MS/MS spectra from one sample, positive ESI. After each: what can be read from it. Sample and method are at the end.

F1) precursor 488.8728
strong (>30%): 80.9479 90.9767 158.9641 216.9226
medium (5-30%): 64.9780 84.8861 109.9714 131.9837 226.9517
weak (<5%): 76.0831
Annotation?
Reads as inorganic or metal-containing ion. Retention time: 518 s.

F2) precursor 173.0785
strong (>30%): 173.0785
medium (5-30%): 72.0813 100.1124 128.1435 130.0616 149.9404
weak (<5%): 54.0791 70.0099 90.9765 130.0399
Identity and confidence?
Best ion formula, uncertain: C6H14NaO4+. Another ion of the same compound would help confirm this. Retention time: 522 s.

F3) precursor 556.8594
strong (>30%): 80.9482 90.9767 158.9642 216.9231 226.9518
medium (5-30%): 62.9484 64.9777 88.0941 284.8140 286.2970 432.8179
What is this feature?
Reads as inorganic or metal-containing ion. Retention time: 527 s.

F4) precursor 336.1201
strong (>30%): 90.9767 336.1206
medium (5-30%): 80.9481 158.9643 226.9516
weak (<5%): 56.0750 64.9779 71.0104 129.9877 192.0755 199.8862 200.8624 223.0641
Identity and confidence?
The ion is C18H19NNaO4+. Another ion of the same compound would help confirm this. Retention time: 528 s.

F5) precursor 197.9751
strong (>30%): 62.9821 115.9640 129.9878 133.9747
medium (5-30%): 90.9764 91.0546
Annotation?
Reads as inorganic or metal-containing ion. Retention time: 534 s.

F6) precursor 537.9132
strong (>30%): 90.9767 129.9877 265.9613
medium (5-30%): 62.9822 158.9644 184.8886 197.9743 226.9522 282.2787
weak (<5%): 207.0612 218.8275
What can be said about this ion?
Reads as inorganic or metal-containing ion. Retention time: 537 s.

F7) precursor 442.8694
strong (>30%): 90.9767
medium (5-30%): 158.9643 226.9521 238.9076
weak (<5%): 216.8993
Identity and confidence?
Reads as inorganic or metal-containing ion. Retention time: 542 s.

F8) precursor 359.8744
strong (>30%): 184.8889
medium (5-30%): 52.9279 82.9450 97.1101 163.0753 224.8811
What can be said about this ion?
Reads as inorganic or metal-containing ion. Retention time: 546 s.
